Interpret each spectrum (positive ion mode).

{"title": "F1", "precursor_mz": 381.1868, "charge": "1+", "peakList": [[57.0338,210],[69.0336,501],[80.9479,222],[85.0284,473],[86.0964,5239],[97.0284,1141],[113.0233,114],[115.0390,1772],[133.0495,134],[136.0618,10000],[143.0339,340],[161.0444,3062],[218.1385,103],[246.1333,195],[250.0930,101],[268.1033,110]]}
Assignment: C16H25N6O5+; most likely C16H24N6O5 as [M+H]+. No structure assigned. Observed at 11.8 min.
Structure candidates for C16H24N6O5 [M+H]+, most likely first: CC(C)CC(N)C(=O)OC1C(O)C(CO)OC1n1cnc2c(N)ncnc21 (8%); CC(C)CC(N)C(=O)OC1C(CO)OC(n2cnc3c(N)ncnc32)C1O (in silico) (5%); not listed (87%)
Fragment ions: 69.0336 C4H5O+; 85.0284 C4H5O2+; 86.0964 C5H12N+; 97.0284 C5H5O2+; 115.0390 C5H7O3+; 136.0618 C5H6N5+; 161.0444 C6H9O5+

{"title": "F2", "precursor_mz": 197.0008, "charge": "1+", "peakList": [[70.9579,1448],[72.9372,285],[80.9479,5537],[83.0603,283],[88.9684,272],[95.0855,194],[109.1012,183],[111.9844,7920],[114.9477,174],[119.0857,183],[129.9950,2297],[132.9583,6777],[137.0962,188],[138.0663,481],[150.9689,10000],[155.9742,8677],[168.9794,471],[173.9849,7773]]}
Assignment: Reads as inorganic or metal-containing ion. Observed at 12.7 min.

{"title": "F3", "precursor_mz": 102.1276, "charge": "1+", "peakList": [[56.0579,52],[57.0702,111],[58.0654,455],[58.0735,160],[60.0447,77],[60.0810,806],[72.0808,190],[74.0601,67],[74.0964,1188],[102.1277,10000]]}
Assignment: Ion formula C6H16N+; adduct and structure open. Class: Organonitrogen compounds. A better scan would help confirm this. Observed at 12.7 min.
Fragment ions: 57.0702 C4H9+ (loss of C2H7N); 58.0654 C3H8N+ (loss of C3H8); 60.0810 C3H10N+ (loss of C3H6); 72.0808 C4H10N+ (loss of C2H6); 74.0964 C4H12N+ (loss of C2H4); 102.1277 C6H16N+ precursor

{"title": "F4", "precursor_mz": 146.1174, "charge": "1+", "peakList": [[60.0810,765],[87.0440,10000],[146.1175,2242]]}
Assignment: Ion formula C7H16NO2+; adduct and structure open. Observed at 12.8 min.
Structure candidates for C7H16NO2 [M]+, most likely first: Deoxycarnitine, C[N+](C)(C)CCCC(=O)O (41%); Acetylcholine, CC(=O)OCC[N+](C)(C)C (32%); not listed (27%)
Fragment ions: 60.0810 C3H10N+ (loss of C4H6O2); 87.0440 C4H7O2+ (loss of C3H9N); 146.1175 C7H16NO2+ precursor

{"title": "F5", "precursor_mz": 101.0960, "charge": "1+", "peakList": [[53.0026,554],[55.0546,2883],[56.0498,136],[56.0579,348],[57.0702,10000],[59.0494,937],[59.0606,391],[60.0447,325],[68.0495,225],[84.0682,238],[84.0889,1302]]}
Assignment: C6H13O+; most likely C6H12O as [M+H]+. No structure assigned. Observed at 12.9 min.
Structure candidates, most likely first: n-Butyl vinyl ether, C=COCCCC as [M+H]+ (9%); 2-Butoxyethanol, CCCCOCCO as [M+H-H2O]+ (4%); 1-ethenoxy-2-methylpropane, C=COCC(C)C as [M+H]+ (4%); 3-methylpentanal, CCC(C)CC=O as [M+H]+ (3%); 3,3-Dimethylbutyraldehyde, CC(C)(C)CC=O as [M+H]+ (3%); not listed (77%)
Fragment ions: 55.0546 C4H7+ (loss of C2H6O); 57.0702 C4H9+ (loss of C2H4O); 59.0494 C3H7O+ (loss of C3H6)

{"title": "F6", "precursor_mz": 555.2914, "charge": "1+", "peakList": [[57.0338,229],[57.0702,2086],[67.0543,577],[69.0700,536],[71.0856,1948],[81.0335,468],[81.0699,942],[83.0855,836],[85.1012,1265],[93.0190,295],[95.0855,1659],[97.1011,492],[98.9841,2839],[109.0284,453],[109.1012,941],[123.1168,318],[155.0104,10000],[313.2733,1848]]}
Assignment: Probably LPI 16:0, C25H49O12P, as [M+H-H2O]+. Observed at 13.1 min.
Fragment ions: 57.0702 C4H9+; 67.0543 C5H7+; 69.0700 C5H9+; 71.0856 C5H11+; 81.0335 C5H5O+; 81.0699 C6H9+; 83.0855 C6H11+; 85.1012 C6H13+; 95.0855 C7H11+; 97.1011 C7H13+; 98.9841 H4O4P+; 109.0284 C6H5O2+; 109.1012 C8H13+; 155.0104 C3H8O5P+; 313.2733 C19H37O3+

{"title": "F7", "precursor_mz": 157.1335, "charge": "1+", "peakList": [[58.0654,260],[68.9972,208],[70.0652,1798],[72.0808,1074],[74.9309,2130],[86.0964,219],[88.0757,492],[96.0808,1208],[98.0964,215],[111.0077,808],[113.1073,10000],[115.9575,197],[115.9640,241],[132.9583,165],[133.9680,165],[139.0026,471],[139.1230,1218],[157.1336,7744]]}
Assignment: C8H17N2O+; most likely C8H16N2O as [M+H]+. No structure assigned. Observed at 14.1 min.
Fragment ions: 70.0652 C4H8N+ (loss of C4H9NO); 72.0808 C4H10N+ (loss of C4H7NO); 88.0757 C4H10NO+ (loss of C4H7N); 96.0808 C6H10N+ (loss of C2H7NO); 113.1073 C6H13N2+ (loss of C2H4O); 139.1230 C8H15N2+ (loss of H2O); 157.1336 C8H17N2O+ precursor

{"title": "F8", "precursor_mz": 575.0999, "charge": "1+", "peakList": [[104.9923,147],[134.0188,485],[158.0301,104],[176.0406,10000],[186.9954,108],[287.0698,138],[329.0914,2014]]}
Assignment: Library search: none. No formula scored well. Observed at 17.1 min.

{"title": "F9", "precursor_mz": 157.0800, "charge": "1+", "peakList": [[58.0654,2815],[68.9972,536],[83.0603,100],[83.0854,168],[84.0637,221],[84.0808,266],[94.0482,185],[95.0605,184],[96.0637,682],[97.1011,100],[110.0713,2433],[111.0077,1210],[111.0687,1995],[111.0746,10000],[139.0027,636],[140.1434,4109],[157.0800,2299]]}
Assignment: Best ion formula, uncertain: C6H10N3O2+. What was isolated is the M+1 isotope of that ion. The spectrum may be mixed. Observed at 21.8 min.

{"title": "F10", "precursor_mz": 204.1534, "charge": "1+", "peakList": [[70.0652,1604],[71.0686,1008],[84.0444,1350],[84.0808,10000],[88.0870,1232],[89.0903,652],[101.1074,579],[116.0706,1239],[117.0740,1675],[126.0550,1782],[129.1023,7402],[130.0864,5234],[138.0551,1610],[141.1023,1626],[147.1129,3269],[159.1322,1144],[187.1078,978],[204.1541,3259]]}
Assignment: [M+H]+ of C8H18N4O2; a weak lead is Symmetric dimethylarginine, CN=C(NC)NCCCC(N)C(=O)O or something close to it. What was isolated is the M+1 isotope of that ion. The spectrum may be mixed. Observed at 21.9 min.

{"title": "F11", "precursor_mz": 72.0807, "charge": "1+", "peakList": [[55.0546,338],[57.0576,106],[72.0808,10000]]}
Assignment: Ion formula C4H10N+; adduct and structure open. Observed at 22.3 min.
Fragment ions: 55.0546 C4H7+ (loss of NH3); 72.0808 C4H10N+ precursor

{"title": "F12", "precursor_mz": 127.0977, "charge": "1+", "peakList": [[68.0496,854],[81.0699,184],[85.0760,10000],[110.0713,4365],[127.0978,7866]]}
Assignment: C5H11N4+; most likely C5H10N4 as [M+H]+. No structure assigned. Class: Organonitrogen compounds. Observed at 22.5 min.
Structure candidates for C5H10N4 [M+H]+, most likely first: 2-(3-cyanopropyl)guanidine, N#CCCCN=C(N)N (49%); 5,6-dihydro-1H-pyridazine-2-carboximidamide, N=C(N)N1C=CCCN1 (4%); not listed (47%)
Fragment ions: 68.0496 C4H6N+ (loss of CH5N3); 85.0760 C4H9N2+ (loss of CH2N2); 110.0713 C5H8N3+ (loss of NH3); 127.0978 C5H11N4+ precursor

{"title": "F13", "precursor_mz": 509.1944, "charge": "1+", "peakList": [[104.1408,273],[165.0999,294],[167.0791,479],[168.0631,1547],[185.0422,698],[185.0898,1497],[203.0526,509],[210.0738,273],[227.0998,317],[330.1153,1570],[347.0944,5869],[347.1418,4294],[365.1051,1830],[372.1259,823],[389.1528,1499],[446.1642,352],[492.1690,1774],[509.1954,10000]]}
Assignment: [M+Na]+ of C18H34N2O13; a weak lead is Glucosylgalactosyl hydroxylysine, NCC(CCC(N)C(=O)O)OC1OC(CO)C(O)C(O)C1OC1OC(CO)C(O)C(O)C1O or something close to it. Observed at 22.9 min.
Structure candidates for C18H34N2O13 [M+Na]+, most likely first: Glucosylgalactosyl hydroxylysine, NCC(CCC(N)C(=O)O)OC1OC(CO)C(O)C(O)C1OC1OC(CO)C(O)C(O)C1O (55%); not listed (45%)
Fragment ions: 165.0999 C7H14N2NaO+; 167.0791 C6H12N2NaO2+; 168.0631 C6H11NNaO3+; 185.0422 C6H10NaO5+; 185.0898 C6H14N2NaO3+; 203.0526 C6H12NaO6+; 210.0738 C8H13NNaO4+; 227.0998 C8H16N2NaO4+; 330.1153 C12H21NNaO8+ (loss of C6H13NO5); 347.1418 C12H24N2NaO8+ (loss of C6H10O5); 365.1051 C12H22NaO11+ (loss of C6H12N2O2); 372.1259 C14H23NNaO9+ (loss of C4H11NO4); 389.1528 C14H26N2NaO9+ (loss of C4H8O4); 446.1642 C17H29NNaO11+ (loss of CH5NO2); 492.1690 C18H31NNaO13+ (loss of NH3); 509.1954 C18H34N2NaO13+ precursor

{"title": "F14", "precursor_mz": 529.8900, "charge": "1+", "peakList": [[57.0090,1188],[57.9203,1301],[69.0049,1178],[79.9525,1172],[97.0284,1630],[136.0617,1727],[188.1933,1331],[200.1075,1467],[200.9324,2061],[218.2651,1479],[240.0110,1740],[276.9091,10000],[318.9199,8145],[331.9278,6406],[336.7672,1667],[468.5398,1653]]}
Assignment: Reads as inorganic or metal-containing ion. Observed at 24.0 min.

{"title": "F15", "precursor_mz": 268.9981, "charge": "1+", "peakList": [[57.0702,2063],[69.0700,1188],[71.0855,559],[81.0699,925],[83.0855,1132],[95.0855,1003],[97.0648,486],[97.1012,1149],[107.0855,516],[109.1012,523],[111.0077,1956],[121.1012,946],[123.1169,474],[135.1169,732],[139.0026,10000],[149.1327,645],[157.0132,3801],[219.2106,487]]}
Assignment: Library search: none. No formula scored well. Small ions: 157.0132 C6H5O5+, 111.0077 C5H3O3+, 57.0702 C4H9+. Observed at 24.0 min.

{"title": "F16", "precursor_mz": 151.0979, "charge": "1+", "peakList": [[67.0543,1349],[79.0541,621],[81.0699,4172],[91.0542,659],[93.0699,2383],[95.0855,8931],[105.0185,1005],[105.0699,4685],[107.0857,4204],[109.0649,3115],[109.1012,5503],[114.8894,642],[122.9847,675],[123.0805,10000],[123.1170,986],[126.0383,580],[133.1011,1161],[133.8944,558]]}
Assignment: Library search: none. No formula scored well. Small ions: 123.0805 C8H11O+, 109.1012 C8H13+, 109.0649 C7H9O+, 107.0857 C8H11+, 105.0699 C8H9+, 95.0855 C7H11+, 93.0699 C7H9+, 91.0542 C7H7+, 81.0699 C6H9+, 79.0541 C6H7+. Observed at 24.0 min.

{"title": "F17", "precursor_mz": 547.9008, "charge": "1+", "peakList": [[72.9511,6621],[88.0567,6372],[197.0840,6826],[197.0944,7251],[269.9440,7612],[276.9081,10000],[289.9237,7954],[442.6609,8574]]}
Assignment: Reads as inorganic or metal-containing ion. Observed at 24.0 min.

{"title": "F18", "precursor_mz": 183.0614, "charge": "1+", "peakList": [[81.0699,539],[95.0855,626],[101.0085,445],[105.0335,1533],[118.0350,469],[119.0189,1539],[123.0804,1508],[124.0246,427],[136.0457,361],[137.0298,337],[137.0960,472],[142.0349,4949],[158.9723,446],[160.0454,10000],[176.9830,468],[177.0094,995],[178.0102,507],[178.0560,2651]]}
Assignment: Reads as magnesium adduct ion (MgC6H11N2O3+). Observed at 27.6 min.

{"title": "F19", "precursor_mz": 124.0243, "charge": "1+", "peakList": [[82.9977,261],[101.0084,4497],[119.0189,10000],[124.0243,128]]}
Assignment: Reads as magnesium adduct ion (MgC4H6NO2+). Observed at 27.6 min.

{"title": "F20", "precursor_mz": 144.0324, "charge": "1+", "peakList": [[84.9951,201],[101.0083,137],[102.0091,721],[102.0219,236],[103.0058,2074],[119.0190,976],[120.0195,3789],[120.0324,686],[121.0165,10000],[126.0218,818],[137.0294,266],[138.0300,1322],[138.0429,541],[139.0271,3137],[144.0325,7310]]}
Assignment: Reads as calcium adduct ion (CaC4H10NO2+). Observed at 27.6 min.

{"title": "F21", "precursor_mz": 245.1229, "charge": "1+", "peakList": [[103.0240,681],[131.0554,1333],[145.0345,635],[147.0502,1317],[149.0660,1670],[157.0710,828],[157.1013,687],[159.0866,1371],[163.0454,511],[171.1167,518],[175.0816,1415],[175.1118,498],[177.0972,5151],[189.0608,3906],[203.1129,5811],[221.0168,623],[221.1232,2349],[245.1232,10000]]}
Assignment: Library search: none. No formula scored well. Mass differences fit C2H2O to 203.1129, C4H8 to 189.0608. Small ions: 171.1167 C13H15+. Observed at 28.0 min.

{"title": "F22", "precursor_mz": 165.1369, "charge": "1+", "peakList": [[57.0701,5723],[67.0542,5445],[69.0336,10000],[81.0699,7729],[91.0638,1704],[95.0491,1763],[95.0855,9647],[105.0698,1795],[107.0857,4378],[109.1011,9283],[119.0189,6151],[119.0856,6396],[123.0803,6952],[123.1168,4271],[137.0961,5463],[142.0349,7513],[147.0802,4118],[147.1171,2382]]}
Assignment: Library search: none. No formula scored well. Small ions: 123.1168 C9H15+, 119.0856 C9H11+, 109.1011 C8H13+, 107.0857 C8H11+, 105.0698 C8H9+, 95.0855 C7H11+, 81.0699 C6H9+, 67.0542 C5H7+, 57.0701 C4H9+. The spectrum may be mixed. Observed at 36.6 min.

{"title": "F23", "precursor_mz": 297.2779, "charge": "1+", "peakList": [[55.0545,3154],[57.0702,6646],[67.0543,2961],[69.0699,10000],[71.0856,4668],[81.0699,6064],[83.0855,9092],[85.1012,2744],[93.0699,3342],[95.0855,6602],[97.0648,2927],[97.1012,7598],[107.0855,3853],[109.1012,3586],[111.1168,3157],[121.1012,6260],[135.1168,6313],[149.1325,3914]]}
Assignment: A weak lead: FA 18:1 methyl ester, C19H36O2, [M+H]+. Observed at 36.7 min.
Fragment ions: 55.0545 C4H7+; 57.0702 C4H9+; 67.0543 C5H7+; 69.0699 C5H9+; 71.0856 C5H11+; 81.0699 C6H9+; 83.0855 C6H11+; 85.1012 C6H13+; 93.0699 C7H9+; 95.0855 C7H11+; 97.0648 C6H9O+; 97.1012 C7H13+; 107.0855 C8H11+ (loss of C11H26O2); 109.1012 C8H13+ (loss of C11H24O2); 111.1168 C8H15+ (loss of C11H22O2); 121.1012 C9H13+ (loss of C10H24O2); 135.1168 C10H15+ (loss of C9H22O2); 149.1325 C11H17+ (loss of C8H20O2)

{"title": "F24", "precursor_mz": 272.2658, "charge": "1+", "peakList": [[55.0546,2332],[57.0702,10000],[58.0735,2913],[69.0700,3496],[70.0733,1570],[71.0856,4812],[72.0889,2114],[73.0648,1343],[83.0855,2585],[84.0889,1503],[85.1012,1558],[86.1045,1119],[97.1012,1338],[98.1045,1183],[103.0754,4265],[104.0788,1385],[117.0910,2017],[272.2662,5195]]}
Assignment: C17H35O2+; most likely C17H34O2 as [M+H]+. No structure assigned. What was isolated is the M+1 isotope of that ion. Observed at 37.4 min.

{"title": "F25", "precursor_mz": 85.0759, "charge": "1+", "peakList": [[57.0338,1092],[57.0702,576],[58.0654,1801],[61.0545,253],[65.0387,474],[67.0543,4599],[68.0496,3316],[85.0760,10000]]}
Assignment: C4H9N2+; most likely C4H8N2 as [M+H]+. No structure assigned. Observed at 39.4 min.

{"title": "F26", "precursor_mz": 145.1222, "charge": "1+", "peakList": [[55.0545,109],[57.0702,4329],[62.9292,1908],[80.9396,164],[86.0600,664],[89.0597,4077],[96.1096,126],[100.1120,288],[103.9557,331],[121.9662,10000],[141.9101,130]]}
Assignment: C8H17O2+; most likely C8H16O2 as [M+H]+. No structure assigned. Some main peaks are unassigned, so the spectrum may be mixed. Observed at 42.9 min.

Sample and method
Species: Mus musculus
Instrument: Thermo Exactive Plus Orbitrap
Run details: time: 9 h; genotype: wild type; treatment: medium control (no LPS, complete medium); method: HILIC, positive mode; material: bone marrow-derived macrophages; chromatography: HILIC; XBridge BEH Amide (150 x 2.1mm, 2.5um)
Project: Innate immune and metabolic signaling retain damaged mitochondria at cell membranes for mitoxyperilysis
